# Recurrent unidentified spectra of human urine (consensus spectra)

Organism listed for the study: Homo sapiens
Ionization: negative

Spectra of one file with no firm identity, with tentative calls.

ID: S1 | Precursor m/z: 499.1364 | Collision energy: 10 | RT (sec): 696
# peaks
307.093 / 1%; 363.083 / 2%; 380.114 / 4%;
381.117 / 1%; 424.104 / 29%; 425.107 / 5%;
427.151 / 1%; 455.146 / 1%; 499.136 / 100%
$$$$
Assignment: Precursor loses C2H5NO2 to 424.104. Candidate ion formulas, none certain: C22H28O11P-, score 0.25.

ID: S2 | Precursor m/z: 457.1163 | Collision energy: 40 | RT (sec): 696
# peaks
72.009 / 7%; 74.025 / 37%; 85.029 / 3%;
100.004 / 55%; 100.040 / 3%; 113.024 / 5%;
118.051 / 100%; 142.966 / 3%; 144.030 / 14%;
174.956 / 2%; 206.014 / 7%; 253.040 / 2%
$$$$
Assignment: Fragments with one fitting formula: 118.051 C4H8NO3-, 100.004 C3H2NO3-, 74.025 C2H4NO2-, 72.009 C2H2NO2-. Commonly read as 74.025 (glycinate), though other structures fit.

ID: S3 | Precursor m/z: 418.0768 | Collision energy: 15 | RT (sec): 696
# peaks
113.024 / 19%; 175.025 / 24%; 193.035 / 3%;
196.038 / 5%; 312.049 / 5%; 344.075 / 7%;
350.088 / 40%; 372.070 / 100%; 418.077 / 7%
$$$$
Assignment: Precursor loses CH2O2 to 372.070. Fragments with one fitting formula: 113.024 C5H5O3-. Commonly read as 113.024 (hexuronic acid or hexose fragment), though other structures fit.

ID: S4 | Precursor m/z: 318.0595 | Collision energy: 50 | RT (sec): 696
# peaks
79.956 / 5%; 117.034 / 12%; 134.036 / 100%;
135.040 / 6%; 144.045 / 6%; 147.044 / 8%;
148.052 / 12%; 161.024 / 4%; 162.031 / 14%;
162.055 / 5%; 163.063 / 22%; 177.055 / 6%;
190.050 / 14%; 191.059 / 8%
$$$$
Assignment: Candidate ion formulas, none certain: C11H16N3O4S2-, score 0.28; C13H11F3NO5-, score 0.15.

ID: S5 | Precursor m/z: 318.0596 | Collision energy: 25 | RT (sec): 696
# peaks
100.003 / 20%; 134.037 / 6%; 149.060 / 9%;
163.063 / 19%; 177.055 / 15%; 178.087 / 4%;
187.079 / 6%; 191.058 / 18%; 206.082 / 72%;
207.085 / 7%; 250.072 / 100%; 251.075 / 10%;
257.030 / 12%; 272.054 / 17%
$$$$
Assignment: Precursor loses CH2O2 to 272.054. Fragments with one fitting formula: 100.003 C3H2NO3-.

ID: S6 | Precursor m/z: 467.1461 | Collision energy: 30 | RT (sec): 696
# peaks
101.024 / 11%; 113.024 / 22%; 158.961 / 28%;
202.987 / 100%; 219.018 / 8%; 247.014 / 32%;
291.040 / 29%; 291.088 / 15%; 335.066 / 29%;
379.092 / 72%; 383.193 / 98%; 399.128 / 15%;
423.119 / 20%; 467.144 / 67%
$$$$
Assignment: Fragments with one fitting formula: 113.024 C5H5O3-, 101.024 C4H5O3-. Commonly read as 113.024 (hexuronic acid or hexose fragment), though other structures fit.

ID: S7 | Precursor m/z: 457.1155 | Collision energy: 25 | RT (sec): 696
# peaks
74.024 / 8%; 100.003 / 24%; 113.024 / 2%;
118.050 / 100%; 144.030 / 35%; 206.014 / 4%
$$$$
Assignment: Fragments with one fitting formula: 118.050 C4H8NO3-, 100.003 C3H2NO3-, 74.024 C2H4NO2-. Candidate ion formulas, none certain: C15H25N2O12S-, score 0.29.

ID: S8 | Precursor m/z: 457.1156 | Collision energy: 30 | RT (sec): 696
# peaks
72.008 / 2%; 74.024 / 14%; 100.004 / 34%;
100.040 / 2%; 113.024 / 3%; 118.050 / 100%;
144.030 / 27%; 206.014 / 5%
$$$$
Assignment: Fragments with one fitting formula: 118.050 C4H8NO3-, 100.004 C3H2NO3-, 74.024 C2H4NO2-. Candidate ion formulas, none certain: C15H25N2O12S-, score 0.26.

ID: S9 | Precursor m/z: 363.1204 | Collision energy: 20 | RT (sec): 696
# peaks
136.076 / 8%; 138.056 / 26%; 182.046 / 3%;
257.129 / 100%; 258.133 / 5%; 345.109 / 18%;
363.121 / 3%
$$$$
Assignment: Tentative composition C17H19N2O7-.
Annotated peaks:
  136.076: C8H10NO-
  138.056: C7H8NO2-
  257.129: C15H17N2O2-
  345.109: C17H17N2O6- (loss of H2O)
  363.121: C17H19N2O7- (precursor)

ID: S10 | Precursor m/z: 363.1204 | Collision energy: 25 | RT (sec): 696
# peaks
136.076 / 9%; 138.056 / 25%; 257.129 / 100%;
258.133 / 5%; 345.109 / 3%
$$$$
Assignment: Tentative composition C17H19N2O7-.
Annotated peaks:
  136.076: C8H10NO-
  138.056: C7H8NO2-
  257.129: C15H17N2O2-

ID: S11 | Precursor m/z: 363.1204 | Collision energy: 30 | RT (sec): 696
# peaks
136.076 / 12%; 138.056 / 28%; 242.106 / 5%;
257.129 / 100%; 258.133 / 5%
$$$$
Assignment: Tentative composition C17H19N2O7-.
Annotated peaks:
  136.076: C8H10NO-
  138.056: C7H8NO2-
  257.129: C15H17N2O2-

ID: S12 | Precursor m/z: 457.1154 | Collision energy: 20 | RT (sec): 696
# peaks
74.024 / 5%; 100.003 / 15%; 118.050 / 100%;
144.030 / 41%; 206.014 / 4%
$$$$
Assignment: Fragments with one fitting formula: 118.050 C4H8NO3-, 100.003 C3H2NO3-. Candidate ion formulas, none certain: C15H25N2O12S-, score 0.26.

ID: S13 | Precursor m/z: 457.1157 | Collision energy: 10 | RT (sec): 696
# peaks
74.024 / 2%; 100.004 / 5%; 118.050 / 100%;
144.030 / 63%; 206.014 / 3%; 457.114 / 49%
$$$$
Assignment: Fragments with one fitting formula: 118.050 C4H8NO3-. Candidate ion formulas, none certain: C15H25N2O12S-, score 0.25.

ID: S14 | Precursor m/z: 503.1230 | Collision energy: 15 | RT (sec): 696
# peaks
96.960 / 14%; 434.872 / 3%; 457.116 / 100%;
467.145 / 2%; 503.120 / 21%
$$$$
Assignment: Precursor loses CH2O2 to 457.116. Candidate ion formulas, none certain: C21H27O12S-, score 0.36.

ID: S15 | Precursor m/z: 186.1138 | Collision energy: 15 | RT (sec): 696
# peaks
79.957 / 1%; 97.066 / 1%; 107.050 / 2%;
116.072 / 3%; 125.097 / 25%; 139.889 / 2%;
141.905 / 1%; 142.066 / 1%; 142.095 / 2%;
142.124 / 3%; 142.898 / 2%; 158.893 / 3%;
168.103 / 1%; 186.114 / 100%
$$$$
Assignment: Ion C9H16NO3-, likely [M-H]- of C9H17NO3; structure open. This scan alone may not settle the call.
Annotated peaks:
  107.050: C7H7O- (loss of C2H9NO2)
  116.072: C5H10NO2- (loss of C4H6O)
  125.097: C8H13O- (loss of CH3NO2)
  142.124: C8H16NO- (loss of CO2)
  186.114: C9H16NO3- (precursor)
Candidates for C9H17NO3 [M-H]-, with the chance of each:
  2-(butanoylamino)pentanoic acid, CCCC(=O)NC(CCC)C(=O)O, p=7%
  3-methyl-2-(2-methylpropanoylamino)butanoic acid, CC(C)C(=O)NC(C(=O)O)C(C)C, p=6%
  Val-C4:0, CCCC(=O)NC(C(=O)O)C(C)C (in silico), p=4%
  none of these, p=83%

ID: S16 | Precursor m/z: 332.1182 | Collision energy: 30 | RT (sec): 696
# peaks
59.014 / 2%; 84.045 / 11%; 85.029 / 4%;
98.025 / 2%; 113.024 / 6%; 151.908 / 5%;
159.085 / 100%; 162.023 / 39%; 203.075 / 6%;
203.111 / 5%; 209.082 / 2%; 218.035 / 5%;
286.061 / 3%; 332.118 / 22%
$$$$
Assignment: Ion C14H22NO6S-, likely [M-H]- of C14H23NO6S; structure open. Likely class: Carboxylic acids and derivatives.
Annotated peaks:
  84.045: C4H6NO-
  85.029: C4H5O2-
  113.024: C5H5O3-
  159.085: C8H15OS-
  162.023: C5H8NO3S-
  203.075: C9H15O3S-
  203.111: C10H19O2S-
  332.118: C14H22NO6S- (precursor)
Candidates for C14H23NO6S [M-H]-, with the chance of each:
  CC(=O)NC(CSC1CC(=O)OC1CCCCCO)C(=O)O, p=17%
  none of these, p=83%

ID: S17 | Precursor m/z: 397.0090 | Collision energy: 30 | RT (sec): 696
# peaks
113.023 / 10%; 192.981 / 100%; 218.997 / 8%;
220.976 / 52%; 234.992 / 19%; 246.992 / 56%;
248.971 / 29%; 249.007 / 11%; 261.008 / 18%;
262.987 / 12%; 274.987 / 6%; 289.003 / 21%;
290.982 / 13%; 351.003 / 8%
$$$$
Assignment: Reads as metal adduct ion.

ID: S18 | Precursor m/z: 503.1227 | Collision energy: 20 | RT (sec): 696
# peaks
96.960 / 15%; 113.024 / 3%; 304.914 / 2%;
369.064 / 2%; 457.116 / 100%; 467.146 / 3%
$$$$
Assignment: Precursor loses CH2O2 to 457.116. Candidate ion formulas, none certain: C21H27O12S-, score 0.31.

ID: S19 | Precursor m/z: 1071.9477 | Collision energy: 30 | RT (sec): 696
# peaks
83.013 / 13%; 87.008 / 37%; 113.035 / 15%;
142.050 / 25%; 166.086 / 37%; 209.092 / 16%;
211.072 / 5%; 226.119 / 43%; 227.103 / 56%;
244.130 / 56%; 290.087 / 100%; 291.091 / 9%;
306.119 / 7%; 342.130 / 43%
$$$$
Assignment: Tentative composition C63H128N2O8P-.

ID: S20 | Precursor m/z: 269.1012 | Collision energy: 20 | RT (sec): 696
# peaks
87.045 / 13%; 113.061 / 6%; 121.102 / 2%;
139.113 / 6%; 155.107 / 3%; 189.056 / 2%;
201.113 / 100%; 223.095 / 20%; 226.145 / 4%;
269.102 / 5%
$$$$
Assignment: Precursor loses CH2O2 to 223.095. Fragments with one fitting formula: 87.045 C4H7O2-.

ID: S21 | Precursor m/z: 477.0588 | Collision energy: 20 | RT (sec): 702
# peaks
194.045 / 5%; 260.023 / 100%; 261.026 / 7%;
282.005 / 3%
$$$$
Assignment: Candidate ion formulas, none certain: C23H13N2O10-, score 0.10.

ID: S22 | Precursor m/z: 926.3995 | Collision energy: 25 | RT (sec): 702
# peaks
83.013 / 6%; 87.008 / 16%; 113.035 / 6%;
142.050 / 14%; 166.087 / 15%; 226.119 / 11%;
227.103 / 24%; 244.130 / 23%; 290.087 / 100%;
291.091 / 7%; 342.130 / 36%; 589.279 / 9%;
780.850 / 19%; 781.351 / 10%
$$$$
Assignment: Fragments with one fitting formula: 113.035 C4H5N2O2-, 87.008 C3H3O3-.

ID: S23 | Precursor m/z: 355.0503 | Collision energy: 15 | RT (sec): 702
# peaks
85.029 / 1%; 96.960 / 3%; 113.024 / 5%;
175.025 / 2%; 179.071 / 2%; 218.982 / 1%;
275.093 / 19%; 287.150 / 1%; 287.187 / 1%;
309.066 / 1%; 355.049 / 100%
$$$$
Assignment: Ion C15H15O8S-, likely [M-H]- of C15H16O8S; structure open. This scan alone may not settle the call.
Annotated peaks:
  96.960: HO4S-
  113.024: C5H5O3-
  175.025: C6H7O6-
  179.071: C10H11O3-
  275.093: C15H15O5- (loss of SO3)
  355.049: C15H15O8S- (precursor)

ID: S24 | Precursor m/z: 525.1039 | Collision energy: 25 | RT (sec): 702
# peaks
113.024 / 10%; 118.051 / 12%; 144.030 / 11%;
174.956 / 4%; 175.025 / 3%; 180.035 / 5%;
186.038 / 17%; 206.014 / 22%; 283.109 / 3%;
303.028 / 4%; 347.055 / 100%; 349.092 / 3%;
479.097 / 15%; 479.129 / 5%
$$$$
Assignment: Precursor loses CH2O2 to 479.097. Fragments with one fitting formula: 118.051 C4H8NO3-, 113.024 C5H5O3-. Candidate ion formulas, none certain: C18H25N2O14S-, score 0.21.

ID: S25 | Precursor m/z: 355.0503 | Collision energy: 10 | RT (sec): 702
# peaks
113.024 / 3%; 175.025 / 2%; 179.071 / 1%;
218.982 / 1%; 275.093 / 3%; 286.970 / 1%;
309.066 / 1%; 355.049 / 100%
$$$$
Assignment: Ion C15H15O8S-, likely [M-H]- of C15H16O8S; structure open. This scan alone may not settle the call.
Annotated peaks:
  113.024: C5H5O3-
  175.025: C6H7O6-
  179.071: C10H11O3-
  275.093: C15H15O5- (loss of SO3)
  355.049: C15H15O8S- (precursor)

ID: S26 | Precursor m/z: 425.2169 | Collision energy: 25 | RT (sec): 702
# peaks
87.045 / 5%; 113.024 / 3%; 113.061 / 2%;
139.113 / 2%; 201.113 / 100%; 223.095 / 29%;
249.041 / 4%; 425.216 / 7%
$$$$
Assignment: Fragments with one fitting formula: 87.045 C4H7O2-.

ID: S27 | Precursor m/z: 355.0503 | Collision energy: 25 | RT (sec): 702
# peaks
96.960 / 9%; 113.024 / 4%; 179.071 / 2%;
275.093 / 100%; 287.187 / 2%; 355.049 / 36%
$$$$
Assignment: Ion C15H15O8S-, likely [M-H]- of C15H16O8S; structure open. This scan alone may not settle the call.
Annotated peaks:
  96.960: HO4S-
  275.093: C15H15O5- (loss of SO3)
  355.049: C15H15O8S- (precursor)

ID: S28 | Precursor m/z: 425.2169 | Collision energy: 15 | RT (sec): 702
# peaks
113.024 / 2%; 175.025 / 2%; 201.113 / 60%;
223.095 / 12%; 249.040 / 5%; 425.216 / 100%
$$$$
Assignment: No annotation.

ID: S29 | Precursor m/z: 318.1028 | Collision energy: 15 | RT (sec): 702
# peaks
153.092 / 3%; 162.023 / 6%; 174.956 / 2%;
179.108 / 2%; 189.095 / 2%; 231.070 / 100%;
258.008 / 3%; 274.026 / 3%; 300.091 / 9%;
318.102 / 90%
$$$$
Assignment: Ion C13H20NO6S-, likely [M-H]- of C13H21NO6S; structure open. This scan alone may not settle the call.
Annotated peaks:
  162.023: C5H8NO3S-
  231.070: C10H15O4S- (loss of C3H5NO2)
  300.091: C13H18NO5S- (loss of H2O)
  318.102: C13H20NO6S- (precursor)
